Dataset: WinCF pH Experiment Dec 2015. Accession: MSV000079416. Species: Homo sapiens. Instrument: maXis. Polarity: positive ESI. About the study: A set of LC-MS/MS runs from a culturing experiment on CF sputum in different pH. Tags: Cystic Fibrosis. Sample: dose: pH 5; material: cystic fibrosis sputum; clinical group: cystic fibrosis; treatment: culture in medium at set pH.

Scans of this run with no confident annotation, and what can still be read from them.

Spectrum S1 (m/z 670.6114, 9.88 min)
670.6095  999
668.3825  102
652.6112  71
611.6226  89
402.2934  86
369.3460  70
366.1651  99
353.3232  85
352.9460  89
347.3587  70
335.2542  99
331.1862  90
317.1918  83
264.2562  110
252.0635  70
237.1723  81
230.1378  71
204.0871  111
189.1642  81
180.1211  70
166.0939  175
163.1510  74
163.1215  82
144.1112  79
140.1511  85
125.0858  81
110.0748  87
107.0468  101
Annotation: Tentative composition C42H81NNaO3+. Another ion of the same compound would help confirm this.

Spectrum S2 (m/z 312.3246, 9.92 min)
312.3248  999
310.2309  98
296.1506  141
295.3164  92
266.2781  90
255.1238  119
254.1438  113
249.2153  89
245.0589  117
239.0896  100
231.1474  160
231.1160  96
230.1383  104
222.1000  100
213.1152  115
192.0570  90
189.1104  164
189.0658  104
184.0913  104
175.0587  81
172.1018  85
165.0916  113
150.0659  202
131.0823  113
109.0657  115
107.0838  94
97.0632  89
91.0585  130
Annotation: Tentative composition C20H42NO+. A better scan would help confirm this. Some main peaks are unassigned, so the spectrum may be mixed.

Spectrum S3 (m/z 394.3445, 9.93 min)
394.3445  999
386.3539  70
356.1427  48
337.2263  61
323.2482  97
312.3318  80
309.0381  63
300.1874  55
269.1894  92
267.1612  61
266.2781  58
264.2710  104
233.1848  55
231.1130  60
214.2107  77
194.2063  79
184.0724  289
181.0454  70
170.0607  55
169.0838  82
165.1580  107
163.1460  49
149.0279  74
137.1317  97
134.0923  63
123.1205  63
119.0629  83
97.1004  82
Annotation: Fragments with one fitting formula: 137.1317 C10H17+, 97.1004 C7H13+. No formula scored well. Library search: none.

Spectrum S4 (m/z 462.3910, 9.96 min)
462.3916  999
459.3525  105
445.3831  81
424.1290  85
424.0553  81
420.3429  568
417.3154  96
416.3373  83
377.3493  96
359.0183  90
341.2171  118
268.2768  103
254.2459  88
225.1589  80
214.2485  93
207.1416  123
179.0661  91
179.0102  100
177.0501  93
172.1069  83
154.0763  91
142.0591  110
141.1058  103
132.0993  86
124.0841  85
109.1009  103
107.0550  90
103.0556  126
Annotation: Neutral losses: C3H6 to 420.3429. Fragments with one fitting formula: 109.1009 C8H13+. No formula scored well. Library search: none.

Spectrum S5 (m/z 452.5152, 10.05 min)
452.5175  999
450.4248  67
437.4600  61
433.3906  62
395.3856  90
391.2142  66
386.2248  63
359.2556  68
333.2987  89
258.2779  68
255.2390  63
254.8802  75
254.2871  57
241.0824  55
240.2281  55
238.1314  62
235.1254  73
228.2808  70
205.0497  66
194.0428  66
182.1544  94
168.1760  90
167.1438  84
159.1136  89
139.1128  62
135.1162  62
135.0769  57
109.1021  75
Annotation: Tentative composition C31H66N+. A better scan would help confirm this.

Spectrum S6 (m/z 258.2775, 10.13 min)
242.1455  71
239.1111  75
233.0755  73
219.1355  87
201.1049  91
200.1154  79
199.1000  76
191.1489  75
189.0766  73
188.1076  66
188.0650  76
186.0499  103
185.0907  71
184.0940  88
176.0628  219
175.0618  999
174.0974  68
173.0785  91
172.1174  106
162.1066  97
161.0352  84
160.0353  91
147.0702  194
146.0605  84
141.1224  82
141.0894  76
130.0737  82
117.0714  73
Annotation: Tentative composition C16H36NO+. Some main peaks are unassigned, so the spectrum may be mixed.

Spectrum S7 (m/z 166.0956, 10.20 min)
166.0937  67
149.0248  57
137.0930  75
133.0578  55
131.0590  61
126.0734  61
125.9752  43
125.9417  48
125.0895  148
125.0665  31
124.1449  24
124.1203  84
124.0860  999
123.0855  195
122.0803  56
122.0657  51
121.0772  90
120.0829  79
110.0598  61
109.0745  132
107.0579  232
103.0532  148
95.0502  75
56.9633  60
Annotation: Ion C8H12N3O+, likely [M+H]+ of C8H11N3O; structure open. A better scan would help confirm this.
Chance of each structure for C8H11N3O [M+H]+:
N-(4,6-dimethylpyrimidin-2-yl)acetamide, CC(=O)Nc1nc(C)cc(C)n1, p=0.15
not listed, p=0.85
Annotated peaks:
131.0590 C8H7N2+ (H2O + NH3 lost)
124.0860 C6H10N3+ (C2H2O lost)
110.0598 C6H8NO+ (C2H4N2 lost)
109.0745 C6H9N2+ (C2H3NO lost)

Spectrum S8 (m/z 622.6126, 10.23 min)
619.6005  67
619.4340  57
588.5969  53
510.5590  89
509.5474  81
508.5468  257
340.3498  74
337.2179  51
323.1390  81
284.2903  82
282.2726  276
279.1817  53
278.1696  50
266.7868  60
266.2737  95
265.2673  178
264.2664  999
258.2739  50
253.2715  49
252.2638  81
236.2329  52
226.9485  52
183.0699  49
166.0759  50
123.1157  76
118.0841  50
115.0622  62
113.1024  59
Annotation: Likely the lipid Cer 40:1;O2 (C40H79NO3, [M+H]+).
Annotated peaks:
510.5590 C34H72NO+
508.5468 C34H70NO+
264.2664 C18H34N+
123.1157 C9H15+

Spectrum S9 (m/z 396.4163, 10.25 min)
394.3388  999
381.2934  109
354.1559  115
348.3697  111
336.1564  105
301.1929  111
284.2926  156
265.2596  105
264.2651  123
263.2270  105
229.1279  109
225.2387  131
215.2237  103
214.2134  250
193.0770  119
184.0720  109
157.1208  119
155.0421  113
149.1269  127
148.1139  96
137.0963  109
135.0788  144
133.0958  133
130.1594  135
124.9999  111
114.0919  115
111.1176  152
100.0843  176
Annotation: Tentative composition C26H54NO+. A better scan would help confirm this. Some main peaks are unassigned, so the spectrum may be mixed.

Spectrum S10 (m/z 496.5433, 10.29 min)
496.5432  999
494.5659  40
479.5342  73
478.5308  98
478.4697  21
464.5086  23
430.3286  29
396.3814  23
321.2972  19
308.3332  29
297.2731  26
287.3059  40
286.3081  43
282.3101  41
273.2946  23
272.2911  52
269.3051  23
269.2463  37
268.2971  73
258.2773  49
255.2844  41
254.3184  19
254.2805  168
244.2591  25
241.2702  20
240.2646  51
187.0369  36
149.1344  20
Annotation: Tentative composition C33H70NO+.

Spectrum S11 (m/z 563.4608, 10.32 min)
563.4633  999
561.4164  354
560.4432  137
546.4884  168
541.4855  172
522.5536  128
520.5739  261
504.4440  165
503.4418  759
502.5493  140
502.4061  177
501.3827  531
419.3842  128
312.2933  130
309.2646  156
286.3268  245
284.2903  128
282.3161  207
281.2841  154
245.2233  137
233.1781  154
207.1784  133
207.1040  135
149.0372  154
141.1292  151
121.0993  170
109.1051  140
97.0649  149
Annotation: Neutral losses: C2H4O2 to 503.4418. Fragments with one fitting formula: 97.0649 C6H9O+. No formula scored well. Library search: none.

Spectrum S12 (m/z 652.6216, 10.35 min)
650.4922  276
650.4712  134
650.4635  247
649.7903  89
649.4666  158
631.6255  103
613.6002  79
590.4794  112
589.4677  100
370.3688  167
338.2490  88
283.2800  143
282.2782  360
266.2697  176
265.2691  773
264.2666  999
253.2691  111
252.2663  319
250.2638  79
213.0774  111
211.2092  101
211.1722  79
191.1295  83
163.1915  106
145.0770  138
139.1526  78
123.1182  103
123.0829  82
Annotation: Likely the lipid Cer 41:1;O3 (C41H81NO4, [M+H]+). Some main peaks are unassigned, so the spectrum may be mixed.

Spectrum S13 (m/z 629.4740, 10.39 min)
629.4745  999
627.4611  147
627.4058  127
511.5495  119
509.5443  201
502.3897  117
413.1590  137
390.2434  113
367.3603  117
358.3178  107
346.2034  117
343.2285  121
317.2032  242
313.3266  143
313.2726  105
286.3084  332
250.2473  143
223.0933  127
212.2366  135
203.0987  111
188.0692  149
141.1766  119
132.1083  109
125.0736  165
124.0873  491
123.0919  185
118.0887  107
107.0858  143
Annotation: Tentative composition C37H66NaO6+. This spectrum alone may not be enough to confirm it. Some main peaks are unassigned, so the spectrum may be mixed.

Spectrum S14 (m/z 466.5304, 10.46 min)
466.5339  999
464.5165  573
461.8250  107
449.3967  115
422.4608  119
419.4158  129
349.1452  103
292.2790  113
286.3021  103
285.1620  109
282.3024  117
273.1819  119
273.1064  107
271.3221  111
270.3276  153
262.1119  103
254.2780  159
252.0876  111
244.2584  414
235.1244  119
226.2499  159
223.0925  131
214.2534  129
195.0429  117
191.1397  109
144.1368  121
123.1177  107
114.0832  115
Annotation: Tentative composition C32H68N+. A better scan would help confirm this. Some main peaks are unassigned, so the spectrum may be mixed.

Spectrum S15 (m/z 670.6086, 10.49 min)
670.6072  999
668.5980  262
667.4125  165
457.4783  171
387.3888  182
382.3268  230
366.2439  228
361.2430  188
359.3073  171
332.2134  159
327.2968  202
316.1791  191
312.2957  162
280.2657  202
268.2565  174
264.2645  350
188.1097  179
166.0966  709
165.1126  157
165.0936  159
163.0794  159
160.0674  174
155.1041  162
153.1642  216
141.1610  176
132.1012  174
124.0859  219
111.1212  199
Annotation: Ion formula C42H81NNaO3+; adduct and structure open. Another ion of the same compound would help confirm this.

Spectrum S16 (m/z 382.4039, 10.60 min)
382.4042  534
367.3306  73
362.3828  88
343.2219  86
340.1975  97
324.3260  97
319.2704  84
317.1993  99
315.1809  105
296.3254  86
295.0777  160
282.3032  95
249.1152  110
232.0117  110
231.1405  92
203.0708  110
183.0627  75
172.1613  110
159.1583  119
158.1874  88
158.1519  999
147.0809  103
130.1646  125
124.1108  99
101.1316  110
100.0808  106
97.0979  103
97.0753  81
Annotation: Tentative composition C25H52NO+. A better scan would help confirm this. Some main peaks are unassigned, so the spectrum may be mixed.

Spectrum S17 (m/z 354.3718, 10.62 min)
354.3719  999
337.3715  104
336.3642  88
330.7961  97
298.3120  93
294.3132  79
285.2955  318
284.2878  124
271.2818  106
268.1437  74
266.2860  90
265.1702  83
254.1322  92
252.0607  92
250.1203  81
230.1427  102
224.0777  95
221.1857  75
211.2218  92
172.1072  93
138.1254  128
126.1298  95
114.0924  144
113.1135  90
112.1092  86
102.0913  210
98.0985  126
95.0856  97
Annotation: Tentative composition C23H48NO+. A better scan would help confirm this.

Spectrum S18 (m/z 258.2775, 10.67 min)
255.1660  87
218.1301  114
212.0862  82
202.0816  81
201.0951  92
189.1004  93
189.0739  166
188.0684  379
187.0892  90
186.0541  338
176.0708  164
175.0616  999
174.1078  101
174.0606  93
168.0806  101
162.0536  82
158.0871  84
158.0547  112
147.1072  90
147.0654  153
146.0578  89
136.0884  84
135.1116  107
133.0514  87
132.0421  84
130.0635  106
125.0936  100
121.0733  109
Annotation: Tentative composition C16H36NO+. Some main peaks are unassigned, so the spectrum may be mixed.

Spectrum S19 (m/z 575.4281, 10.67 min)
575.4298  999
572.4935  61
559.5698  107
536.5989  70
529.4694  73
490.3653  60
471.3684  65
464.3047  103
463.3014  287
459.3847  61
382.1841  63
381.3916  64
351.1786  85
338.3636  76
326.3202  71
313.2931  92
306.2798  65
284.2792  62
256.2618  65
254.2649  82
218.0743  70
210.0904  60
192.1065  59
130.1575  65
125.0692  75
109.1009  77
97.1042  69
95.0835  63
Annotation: Fragments with one fitting formula: 130.1575 C8H20N+, 109.1009 C8H13+. No formula scored well. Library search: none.
